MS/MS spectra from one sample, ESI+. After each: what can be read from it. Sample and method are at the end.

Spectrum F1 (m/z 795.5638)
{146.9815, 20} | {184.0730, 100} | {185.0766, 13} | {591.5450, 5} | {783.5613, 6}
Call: Probably PC 36:6, C44H76NO8P, as [M+NH4]+. tR 8.0 min.
Assigned peaks: m/z 184.0730 C5H15NO4P+

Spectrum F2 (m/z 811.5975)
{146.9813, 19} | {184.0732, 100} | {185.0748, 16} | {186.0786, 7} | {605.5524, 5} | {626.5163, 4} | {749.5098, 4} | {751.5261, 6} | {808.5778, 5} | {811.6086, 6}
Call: Ion formula probably C45H84N2O8P+. Another ion of the same compound would help confirm this. tR 7.9 min.
Assigned peaks: m/z 751.5261 C43H76O8P+ | m/z 184.0732 C5H15NO4P+

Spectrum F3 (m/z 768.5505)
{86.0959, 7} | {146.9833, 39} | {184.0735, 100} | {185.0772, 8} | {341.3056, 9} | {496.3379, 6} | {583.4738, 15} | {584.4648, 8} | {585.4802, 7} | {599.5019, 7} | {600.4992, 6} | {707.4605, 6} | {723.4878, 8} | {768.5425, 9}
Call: Likely formula C43H78NO8P ([M+H]+, ion C43H79NO8P+). Class: Glycerophospholipids. tR 7.9 min.
Assigned peaks: m/z 600.4992 C38H66NO4+ | m/z 599.5019 C39H67O4+ | m/z 496.3379 C24H51NO7P+ | m/z 341.3056 C21H41O3+ | m/z 184.0735 C5H15NO4P+ | m/z 146.9833 C4H4O4P+ | m/z 86.0959 C5H12N+

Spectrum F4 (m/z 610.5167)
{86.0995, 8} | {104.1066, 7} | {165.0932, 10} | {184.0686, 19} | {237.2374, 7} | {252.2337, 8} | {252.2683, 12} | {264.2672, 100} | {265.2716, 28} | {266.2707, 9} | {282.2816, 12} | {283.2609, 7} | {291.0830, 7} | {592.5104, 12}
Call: Probably Cer 40:7;O2, C40H67NO3, as [M+H]+. tR 7.8 min.
Assigned peaks: m/z 592.5104 C40H66NO2+ | m/z 264.2672 C18H34N+ | m/z 252.2683 C17H34N+ | m/z 104.1066 C5H14NO+

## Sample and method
Source: Mus musculus
Acquired on: impact
Material: feces
Genotype: ApoE knockout
Data set: ApoE-Knockout Mice Hypoxia Antibiotics
